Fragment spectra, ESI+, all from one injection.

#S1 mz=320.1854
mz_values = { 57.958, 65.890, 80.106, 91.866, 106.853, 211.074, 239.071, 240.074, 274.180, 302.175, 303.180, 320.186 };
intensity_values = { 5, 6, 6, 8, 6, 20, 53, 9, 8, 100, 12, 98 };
ann = ["", "", "", "", "", "", "", "", "C17H24NO2+ (loss of CH2O2)", "C18H24NO3+ (loss of H2O)", "", "C18H26NO4+ precursor"]
Interpretation: C18H26NO4+; most likely C18H25NO4 as [M+H]+. No structure assigned. RT 3.3 min.

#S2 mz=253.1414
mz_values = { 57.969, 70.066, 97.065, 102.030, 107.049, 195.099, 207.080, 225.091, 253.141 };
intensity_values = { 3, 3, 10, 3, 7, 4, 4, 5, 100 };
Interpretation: Fragments with one fitting formula: 97.065 C6H9O+. No formula scored well. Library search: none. RT 3.3 min.

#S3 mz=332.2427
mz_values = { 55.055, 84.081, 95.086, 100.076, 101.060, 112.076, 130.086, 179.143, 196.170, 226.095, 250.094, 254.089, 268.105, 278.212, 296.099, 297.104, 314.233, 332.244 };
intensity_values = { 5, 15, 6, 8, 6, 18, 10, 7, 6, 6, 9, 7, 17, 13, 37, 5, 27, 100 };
ann = ["C4H7+", "C5H10N+", "C7H11+", "C5H10NO+", "C5H9O2+", "C6H10NO+", "C6H12NO2+", "C12H19O+", "C12H22NO+", "", "", "", "", "C17H28NO2+ (loss of 3 H2O)", "", "", "C17H32NO4+ (loss of H2O)", "C17H34NO5+ precursor"]
Interpretation: C17H34NO5+; most likely C17H33NO5 as [M+H]+. No structure assigned. Likely class: Fatty Acyls. RT 3.4 min.
Possible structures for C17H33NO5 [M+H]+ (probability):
- 0.11 O=C(O)CCCCCCCCCC(O)CNCCCCC(=O)O (in silico)
- 0.89 not listed

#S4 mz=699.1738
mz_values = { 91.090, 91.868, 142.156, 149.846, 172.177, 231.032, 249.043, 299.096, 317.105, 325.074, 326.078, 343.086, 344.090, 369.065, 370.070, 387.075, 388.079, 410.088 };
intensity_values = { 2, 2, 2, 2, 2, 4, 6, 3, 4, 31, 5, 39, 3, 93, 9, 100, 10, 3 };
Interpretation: Formula candidates: C34H35O14S+ 0.12. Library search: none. RT 3.4 min.

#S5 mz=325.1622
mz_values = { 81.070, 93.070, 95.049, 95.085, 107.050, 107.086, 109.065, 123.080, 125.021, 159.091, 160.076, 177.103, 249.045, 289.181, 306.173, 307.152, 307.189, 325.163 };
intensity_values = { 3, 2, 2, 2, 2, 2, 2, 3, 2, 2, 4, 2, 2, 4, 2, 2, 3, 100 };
ann = ["C6H9+", "C7H9+", "C6H7O+", "C7H11+", "C7H7O+", "C8H11+", "C7H9O+", "C8H11O+", "C4H6NaO3+", "", "", "", "", "", "", "C15H24NaO5+ (loss of H2O)", "", "C15H26NaO6+ precursor"]
Interpretation: Best ion formula, uncertain: C15H26NaO6+. RT 3.4 min.

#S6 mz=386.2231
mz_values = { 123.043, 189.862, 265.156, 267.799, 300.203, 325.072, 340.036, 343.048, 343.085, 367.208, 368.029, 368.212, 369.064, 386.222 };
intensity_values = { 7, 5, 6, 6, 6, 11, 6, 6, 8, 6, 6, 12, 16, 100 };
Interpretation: Best ion formula, uncertain: C25H28N3O+. A better scan would help confirm this. RT 3.4 min.

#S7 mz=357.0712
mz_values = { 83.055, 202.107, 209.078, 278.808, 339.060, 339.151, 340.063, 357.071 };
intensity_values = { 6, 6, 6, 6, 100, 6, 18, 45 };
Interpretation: Losses from the precursor: H2O to 339.060. Formula candidates: C14H19ClNaO7+ 0.19. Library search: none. RT 3.4 min.

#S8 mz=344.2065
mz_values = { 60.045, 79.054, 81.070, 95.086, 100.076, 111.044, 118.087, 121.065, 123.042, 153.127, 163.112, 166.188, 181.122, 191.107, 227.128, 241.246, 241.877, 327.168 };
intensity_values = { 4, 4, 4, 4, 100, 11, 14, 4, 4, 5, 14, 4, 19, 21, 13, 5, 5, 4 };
ann = ["C2H6NO+", "C6H7+", "C6H9+", "C7H11+", "C5H10NO+", "C6H7O2+", "C5H12NO2+", "C8H9O+", "", "C10H17O+", "C11H15O+", "", "C11H17O2+", "", "C12H19O4+", "", "", ""]
Interpretation: C17H30NO6+; most likely C17H29NO6 as [M+H]+. No structure assigned. RT 3.4 min.

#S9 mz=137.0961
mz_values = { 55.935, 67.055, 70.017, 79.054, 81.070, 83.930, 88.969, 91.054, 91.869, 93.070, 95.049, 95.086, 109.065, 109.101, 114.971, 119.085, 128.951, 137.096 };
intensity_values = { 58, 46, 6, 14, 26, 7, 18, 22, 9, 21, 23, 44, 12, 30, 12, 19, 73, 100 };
ann = ["", "C5H7+ (loss of C4H6O)", "", "C6H7+ (loss of C3H6O)", "C6H9+ (loss of C3H4O)", "", "", "C7H7+ (loss of C2H6O)", "", "C7H9+ (loss of C2H4O)", "C6H7O+ (loss of C3H6)", "C7H11+ (loss of C2H2O)", "C7H9O+ (loss of C2H4)", "C8H13+ (loss of CO)", "", "C9H11+ (loss of H2O)", "", "C9H13O+ precursor"]
Interpretation: Ion formula C9H13O+; adduct and structure open. RT 3.4 min.

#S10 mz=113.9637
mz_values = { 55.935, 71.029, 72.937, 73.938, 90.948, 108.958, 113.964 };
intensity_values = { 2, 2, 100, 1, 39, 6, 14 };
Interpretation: Probably not a sample metabolite as such: iron adduct ion, FeC2H4NO+. RT 3.5 min.

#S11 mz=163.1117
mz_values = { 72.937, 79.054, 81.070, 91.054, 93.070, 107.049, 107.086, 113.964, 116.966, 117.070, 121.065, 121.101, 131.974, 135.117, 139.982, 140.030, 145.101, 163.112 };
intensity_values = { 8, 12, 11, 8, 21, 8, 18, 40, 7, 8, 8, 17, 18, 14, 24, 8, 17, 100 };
ann = ["", "C6H7+ (loss of C5H8O)", "C6H9+ (loss of C5H6O)", "C7H7+ (loss of C4H8O)", "C7H9+ (loss of C4H6O)", "C7H7O+ (loss of C4H8)", "C8H11+ (loss of C3H4O)", "", "", "C9H9+ (loss of C2H6O)", "C8H9O+ (loss of C3H6)", "C9H13+ (loss of C2H2O)", "", "C10H15+ (loss of CO)", "", "", "C11H13+ (loss of H2O)", "C11H15O+ precursor"]
Interpretation: Ion formula C11H15O+; adduct and structure open. RT 3.5 min.

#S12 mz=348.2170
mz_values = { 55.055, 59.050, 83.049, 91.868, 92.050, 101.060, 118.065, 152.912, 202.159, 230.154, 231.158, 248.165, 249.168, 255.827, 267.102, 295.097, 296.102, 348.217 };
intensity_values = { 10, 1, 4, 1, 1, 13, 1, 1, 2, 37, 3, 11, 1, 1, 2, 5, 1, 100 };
ann = ["C4H7+", "", "C5H7O+", "", "", "C5H9O2+", "", "", "C14H20N+", "C15H20NO+", "", "C15H22NO2+", "", "", "", "", "", "C20H30NO4+ precursor"]
Interpretation: Best ion formula, uncertain: C20H30NO4+. RT 3.5 min.
Possible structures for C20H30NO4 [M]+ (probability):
- 0.13 O=C(O)CCCCCCCC=Cc1cccc[n+]1CCCCC(=O)O (in silico)
- 0.04 O=C(O)CCCCCCCC=Cc1ccc[n+](CCCCC(=O)O)c1 (in silico)
- 0.83 not listed

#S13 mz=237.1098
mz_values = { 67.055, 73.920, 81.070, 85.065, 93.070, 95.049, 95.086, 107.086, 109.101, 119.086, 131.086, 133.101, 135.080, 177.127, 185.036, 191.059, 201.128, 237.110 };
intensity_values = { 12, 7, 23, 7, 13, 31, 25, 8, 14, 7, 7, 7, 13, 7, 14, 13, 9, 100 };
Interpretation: Fragments with one fitting formula: 109.101 C8H13+, 107.086 C8H11+, 95.086 C7H11+, 95.049 C6H7O+, 93.070 C7H9+, 85.065 C5H9O+, 81.070 C6H9+, 67.055 C5H7+. Formula candidates: C11H18NaO4+ 0.10. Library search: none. RT 3.5 min.

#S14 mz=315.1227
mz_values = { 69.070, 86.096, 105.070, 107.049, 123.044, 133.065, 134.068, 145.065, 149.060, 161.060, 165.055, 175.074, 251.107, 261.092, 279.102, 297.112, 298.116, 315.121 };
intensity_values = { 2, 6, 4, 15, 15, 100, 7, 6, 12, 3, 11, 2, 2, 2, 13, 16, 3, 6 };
ann = ["", "", "C8H9+", "C7H7O+", "C7H7O2+", "C9H9O+", "", "C10H9O+", "C9H9O2+", "", "C9H9O3+", "", "", "", "C18H15O3+ (loss of 2 H2O)", "C18H17O4+ (loss of H2O)", "", "C18H19O5+ precursor"]
Interpretation: Tentatively 6-Hydroxyenterolactone, O=C1OCC(Cc2cccc(O)c2)C1Cc1cc(O)ccc1O or a related isomer (C18H18O5, [M+H]+). Likely class: Furanoid lignans. RT 3.6 min.
Possible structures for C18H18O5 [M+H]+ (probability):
- 0.26 5-Hydroxyenterolactone, O=C1OCC(Cc2cccc(O)c2)C1Cc1cc(O)cc(O)c1
- 0.10 4'-Hydroxyenterolactone, O=C1OCC(Cc2ccc(O)c(O)c2)C1Cc1cccc(O)c1
- 0.08 4-Hydroxyenterolactone, O=C1OCC(Cc2cccc(O)c2)C1Cc1ccc(O)c(O)c1
- 0.04 6'-Hydroxyenterolactone, O=C1OCC(Cc2cc(O)ccc2O)C1Cc1cccc(O)c1
- 0.04 6-Hydroxyenterolactone, O=C1OCC(Cc2cccc(O)c2)C1Cc1cc(O)ccc1O
- 0.48 not listed

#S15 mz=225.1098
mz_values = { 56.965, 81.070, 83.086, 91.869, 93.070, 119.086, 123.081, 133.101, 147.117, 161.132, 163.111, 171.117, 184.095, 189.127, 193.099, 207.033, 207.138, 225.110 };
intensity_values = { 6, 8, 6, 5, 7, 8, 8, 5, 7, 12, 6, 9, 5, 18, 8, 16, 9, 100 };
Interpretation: Best ion formula, uncertain: C10H18NaO4+. A better scan would help confirm this. RT 3.6 min.

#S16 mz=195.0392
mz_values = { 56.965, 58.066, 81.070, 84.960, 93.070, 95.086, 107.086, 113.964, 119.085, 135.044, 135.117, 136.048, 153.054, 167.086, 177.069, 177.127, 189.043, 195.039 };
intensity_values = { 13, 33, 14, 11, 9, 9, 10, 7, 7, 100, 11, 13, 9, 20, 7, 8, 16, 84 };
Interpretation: No formula scored well. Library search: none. RT 3.6 min.

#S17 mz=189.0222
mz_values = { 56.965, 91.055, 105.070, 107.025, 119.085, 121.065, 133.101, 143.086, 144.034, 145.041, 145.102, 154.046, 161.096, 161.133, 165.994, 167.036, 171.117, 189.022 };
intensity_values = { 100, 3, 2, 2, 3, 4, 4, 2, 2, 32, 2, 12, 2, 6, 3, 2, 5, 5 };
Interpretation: No formula scored well. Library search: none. RT 3.6 min.

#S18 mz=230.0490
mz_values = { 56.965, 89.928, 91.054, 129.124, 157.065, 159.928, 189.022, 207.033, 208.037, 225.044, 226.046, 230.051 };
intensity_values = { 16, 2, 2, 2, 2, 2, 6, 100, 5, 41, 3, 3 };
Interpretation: Likely siloxane background ion. RT 3.6 min.

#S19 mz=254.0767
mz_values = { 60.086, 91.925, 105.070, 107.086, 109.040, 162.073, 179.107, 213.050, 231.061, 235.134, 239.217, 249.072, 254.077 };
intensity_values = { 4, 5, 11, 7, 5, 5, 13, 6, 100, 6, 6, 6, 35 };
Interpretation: No formula scored well. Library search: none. RT 3.6 min.

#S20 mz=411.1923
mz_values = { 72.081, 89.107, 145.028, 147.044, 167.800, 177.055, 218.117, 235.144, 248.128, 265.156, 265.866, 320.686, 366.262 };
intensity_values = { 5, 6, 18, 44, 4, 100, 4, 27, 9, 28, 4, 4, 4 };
ann = ["C4H10N+", "C4H13N2+", "C9H5O2+", "C9H7O2+ coumaroyl acylium", "", "C10H9O3+ feruloyl acylium", "C13H16NO2+ (piece *CCCCNC(=O)C=Cc1ccc(O)cc1)", "C13H19N2O2+ (piece *NCCCCNC(=O)C=Cc1ccc(O)cc1)", "C14H18NO3+ (piece *CCCCNC(=O)C=Cc1ccc(O)c(OC)c1)", "C14H21N2O3+", "", "", ""]
Interpretation: Likely COc1cc(C=CC(=O)NCCCCNC(=O)C=Cc2ccc(O)cc2)ccc1O (C23H26N2O5, [M+H]+). Likely class: Cinnamic acids and derivatives. RT 3.6 min.
Possible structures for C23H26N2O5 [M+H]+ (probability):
- 0.72 COc1cc(C=CC(=O)NCCCCNC(=O)C=Cc2ccc(O)cc2)ccc1O
- 0.04 Coumaroyl feruloylputrescine, COc1cc(C=CC(=O)N(CCCCN)C(=O)C=Cc2ccc(O)cc2)ccc1O
- 0.24 not listed

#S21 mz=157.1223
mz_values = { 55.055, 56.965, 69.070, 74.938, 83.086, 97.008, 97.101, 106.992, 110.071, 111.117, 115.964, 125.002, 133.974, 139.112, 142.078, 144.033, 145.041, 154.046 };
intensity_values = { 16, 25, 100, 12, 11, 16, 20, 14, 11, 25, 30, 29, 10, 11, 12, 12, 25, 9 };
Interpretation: C9H17O2+; most likely C9H16O2 as [M+H]+. No structure assigned. RT 3.6 min.

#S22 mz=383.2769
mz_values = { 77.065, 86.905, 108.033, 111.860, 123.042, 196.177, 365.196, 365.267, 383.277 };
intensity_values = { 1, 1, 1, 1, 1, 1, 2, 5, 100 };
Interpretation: Best ion formula, uncertain: C20H40NaO5+. A better scan would help confirm this. RT 3.6 min.

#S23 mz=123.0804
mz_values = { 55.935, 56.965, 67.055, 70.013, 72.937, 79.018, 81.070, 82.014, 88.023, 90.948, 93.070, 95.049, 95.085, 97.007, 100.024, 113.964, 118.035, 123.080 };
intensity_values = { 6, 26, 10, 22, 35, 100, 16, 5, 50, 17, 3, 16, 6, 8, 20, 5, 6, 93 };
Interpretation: C8H11O+; most likely C8H10O as [M+H]+. No structure assigned. RT 3.7 min.

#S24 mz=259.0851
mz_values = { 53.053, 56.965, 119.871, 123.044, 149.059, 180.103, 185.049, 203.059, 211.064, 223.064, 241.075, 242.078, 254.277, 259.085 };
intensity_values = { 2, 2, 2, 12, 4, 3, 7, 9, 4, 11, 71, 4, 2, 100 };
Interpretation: Likely metal adduct ion. RT 3.7 min.

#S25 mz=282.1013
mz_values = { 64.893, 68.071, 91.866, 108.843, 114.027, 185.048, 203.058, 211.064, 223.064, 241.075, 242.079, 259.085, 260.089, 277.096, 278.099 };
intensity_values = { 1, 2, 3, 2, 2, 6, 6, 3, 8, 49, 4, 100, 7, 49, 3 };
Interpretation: Likely metal adduct ion. RT 3.7 min.

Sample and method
Instrument: Q Exactive
Method: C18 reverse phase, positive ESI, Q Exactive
Run type: pooled QC
Title: SD Zoo - Rhino fecal samples 2019
Tags: Rhino, fecal
